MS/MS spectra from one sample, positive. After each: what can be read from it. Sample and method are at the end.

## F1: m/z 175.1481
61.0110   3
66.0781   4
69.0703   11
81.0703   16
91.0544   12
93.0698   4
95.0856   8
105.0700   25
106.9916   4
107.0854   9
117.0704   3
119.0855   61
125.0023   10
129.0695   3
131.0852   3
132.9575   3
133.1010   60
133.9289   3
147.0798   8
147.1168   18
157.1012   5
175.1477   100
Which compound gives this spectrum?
Small ions: 119.0855 C9H11+, 105.0700 C8H9+, 91.0544 C7H7+, 81.0703 C6H9+, 69.0703 C5H9+. Eluted at 3.1 min.

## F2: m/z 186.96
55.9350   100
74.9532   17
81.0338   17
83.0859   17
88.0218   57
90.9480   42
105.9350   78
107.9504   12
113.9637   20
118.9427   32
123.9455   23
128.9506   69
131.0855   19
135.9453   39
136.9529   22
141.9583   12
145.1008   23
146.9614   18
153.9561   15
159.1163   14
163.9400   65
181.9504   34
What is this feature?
Reads as inorganic or metal-containing ion. Eluted at 3.1 min.

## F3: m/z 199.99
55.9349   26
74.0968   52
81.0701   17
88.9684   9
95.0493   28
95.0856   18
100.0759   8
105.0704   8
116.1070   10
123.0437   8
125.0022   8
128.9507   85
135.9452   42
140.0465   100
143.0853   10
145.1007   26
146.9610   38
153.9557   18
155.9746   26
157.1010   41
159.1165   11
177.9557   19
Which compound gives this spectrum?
Reads as iron adduct ion (FeC4H13O3Cl+). Eluted at 3.0 min.

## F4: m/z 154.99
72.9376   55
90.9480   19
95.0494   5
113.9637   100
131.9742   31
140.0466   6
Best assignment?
Reads as inorganic or metal-containing ion. Eluted at 3.0 min.

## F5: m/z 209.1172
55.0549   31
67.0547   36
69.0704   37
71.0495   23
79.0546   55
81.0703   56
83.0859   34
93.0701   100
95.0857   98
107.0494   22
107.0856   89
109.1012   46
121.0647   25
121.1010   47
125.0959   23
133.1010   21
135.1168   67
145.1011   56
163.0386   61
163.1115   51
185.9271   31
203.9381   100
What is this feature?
Small ions: 145.1011 C11H13+, 107.0856 C8H11+, 95.0857 C7H11+, 93.0701 C7H9+, 81.0703 C6H9+. Eluted at 3.0 min.

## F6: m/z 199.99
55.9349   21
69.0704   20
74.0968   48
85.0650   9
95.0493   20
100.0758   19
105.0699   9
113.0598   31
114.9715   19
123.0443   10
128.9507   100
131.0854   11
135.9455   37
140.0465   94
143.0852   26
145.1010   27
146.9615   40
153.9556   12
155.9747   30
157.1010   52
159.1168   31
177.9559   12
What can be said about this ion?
Reads as iron adduct ion (FeC4H13O3Cl+). This scan alone may not settle the call. Eluted at 3.1 min.

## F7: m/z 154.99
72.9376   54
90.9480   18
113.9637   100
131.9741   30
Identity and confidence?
Reads as inorganic or metal-containing ion. Eluted at 3.1 min.

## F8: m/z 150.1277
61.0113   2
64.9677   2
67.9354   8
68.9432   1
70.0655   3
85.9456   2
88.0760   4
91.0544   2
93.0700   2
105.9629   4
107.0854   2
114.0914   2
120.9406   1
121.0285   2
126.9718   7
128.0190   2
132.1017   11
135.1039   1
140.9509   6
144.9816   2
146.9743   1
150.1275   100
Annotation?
Small ions: 107.0854 C8H11+, 93.0700 C7H9+, 91.0544 C7H7+, 70.0655 C4H8N+. Eluted at 3.1 min.

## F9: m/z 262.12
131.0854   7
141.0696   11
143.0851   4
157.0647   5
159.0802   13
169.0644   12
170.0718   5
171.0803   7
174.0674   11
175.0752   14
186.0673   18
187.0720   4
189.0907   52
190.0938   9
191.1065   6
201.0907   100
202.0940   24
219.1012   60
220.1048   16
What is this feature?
Reads as calcium adduct ion (CaC9H22N2O4+). Eluted at 3.1 min.

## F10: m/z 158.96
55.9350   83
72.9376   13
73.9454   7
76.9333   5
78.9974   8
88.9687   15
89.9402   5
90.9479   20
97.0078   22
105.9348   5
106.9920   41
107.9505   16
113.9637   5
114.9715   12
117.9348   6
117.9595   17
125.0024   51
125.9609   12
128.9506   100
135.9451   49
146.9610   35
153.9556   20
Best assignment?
Reads as inorganic or metal-containing ion. Eluted at 3.1 min.

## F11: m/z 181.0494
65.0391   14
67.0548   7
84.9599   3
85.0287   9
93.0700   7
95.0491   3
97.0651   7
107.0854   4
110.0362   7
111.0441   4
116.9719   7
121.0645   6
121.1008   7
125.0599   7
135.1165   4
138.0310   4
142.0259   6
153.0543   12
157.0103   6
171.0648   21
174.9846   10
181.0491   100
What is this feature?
Small ions: 97.0651 C6H9O+, 93.0700 C7H9+, 85.0287 C4H5O2+, 67.0548 C5H7+, 65.0391 C5H5+. Eluted at 3.1 min.

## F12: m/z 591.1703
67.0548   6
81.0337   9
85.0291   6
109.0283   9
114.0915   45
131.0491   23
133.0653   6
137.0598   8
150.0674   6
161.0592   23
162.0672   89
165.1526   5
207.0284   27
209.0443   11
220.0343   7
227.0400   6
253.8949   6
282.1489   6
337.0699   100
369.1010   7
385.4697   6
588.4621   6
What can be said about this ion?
Small ions: 85.0291 C4H5O2+, 81.0337 C5H5O+, 67.0548 C5H7+. Eluted at 3.0 min.

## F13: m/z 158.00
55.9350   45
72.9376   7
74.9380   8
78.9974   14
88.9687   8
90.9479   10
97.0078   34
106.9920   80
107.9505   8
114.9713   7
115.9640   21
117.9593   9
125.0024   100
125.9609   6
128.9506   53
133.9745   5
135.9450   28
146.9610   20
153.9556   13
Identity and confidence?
Reads as inorganic or metal-containing ion. Eluted at 3.1 min.

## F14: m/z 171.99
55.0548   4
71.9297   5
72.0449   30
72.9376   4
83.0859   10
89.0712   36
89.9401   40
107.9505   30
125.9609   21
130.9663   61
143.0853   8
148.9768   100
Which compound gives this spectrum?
Reads as inorganic or metal-containing ion. Eluted at 3.0 min.

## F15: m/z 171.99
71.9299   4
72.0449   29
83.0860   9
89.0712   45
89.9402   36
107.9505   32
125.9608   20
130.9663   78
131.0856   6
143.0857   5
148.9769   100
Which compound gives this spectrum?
Reads as inorganic or metal-containing ion. Eluted at 3.0 min.

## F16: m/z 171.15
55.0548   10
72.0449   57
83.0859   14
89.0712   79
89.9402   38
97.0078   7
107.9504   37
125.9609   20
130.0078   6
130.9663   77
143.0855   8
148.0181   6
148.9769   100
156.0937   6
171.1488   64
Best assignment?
Small ions: 89.0712 C3H9N2O+, 83.0859 C6H11+, 72.0449 C3H6NO+, 55.0548 C4H7+. Eluted at 3.1 min.

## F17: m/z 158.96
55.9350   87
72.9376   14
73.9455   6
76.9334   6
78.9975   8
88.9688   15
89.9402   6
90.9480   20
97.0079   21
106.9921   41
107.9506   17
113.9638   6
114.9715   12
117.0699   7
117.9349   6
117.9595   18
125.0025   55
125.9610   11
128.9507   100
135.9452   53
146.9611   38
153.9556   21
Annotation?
Reads as inorganic or metal-containing ion. Eluted at 3.1 min.

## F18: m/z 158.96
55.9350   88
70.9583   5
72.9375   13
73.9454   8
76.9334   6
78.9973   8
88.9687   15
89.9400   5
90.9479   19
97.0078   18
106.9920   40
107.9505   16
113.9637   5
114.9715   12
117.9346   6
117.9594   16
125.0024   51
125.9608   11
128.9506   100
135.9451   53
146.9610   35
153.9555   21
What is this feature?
Reads as inorganic or metal-containing ion. Eluted at 3.0 min.

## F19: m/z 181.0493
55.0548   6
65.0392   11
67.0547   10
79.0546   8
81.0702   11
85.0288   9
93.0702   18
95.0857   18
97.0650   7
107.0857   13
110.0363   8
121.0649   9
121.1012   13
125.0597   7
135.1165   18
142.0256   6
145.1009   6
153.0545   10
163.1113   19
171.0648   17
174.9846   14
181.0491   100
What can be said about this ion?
Small ions: 93.0702 C7H9+, 85.0288 C4H5O2+, 81.0702 C6H9+, 67.0547 C5H7+, 65.0392 C5H5+. Eluted at 3.0 min.

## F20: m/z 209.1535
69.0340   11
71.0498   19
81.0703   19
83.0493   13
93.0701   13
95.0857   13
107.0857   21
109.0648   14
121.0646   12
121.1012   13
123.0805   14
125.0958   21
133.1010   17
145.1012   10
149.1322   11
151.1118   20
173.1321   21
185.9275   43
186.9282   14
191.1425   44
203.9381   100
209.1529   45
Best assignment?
Small ions: 107.0857 C8H11+, 95.0857 C7H11+, 93.0701 C7H9+, 81.0703 C6H9+, 71.0498 C4H7O+. Eluted at 3.1 min.

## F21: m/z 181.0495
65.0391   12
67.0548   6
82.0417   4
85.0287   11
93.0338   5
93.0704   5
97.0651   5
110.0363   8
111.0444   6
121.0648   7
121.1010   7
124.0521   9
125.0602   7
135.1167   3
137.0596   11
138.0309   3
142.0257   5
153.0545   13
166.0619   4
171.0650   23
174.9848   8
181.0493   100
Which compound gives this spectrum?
Small ions: 125.0602 C7H9O2+, 111.0444 C6H7O2+, 85.0287 C4H5O2+, 67.0548 C5H7+, 65.0391 C5H5+. Eluted at 3.0 min.

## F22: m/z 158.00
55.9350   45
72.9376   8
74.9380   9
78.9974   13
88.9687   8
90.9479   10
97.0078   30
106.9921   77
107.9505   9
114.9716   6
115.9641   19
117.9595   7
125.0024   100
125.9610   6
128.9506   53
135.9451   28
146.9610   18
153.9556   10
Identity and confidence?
Reads as inorganic or metal-containing ion. Eluted at 3.0 min.

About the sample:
Source: Euphorbiaceae
Acquired on: Q-Exactive Plus
Preparation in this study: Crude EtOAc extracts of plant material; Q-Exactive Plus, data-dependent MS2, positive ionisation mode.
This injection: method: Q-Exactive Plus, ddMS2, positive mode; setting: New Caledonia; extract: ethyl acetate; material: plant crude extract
Data set: New Caledonian Euphorbiaceae part1
Keywords: euphorbiaceae, new-caledonia
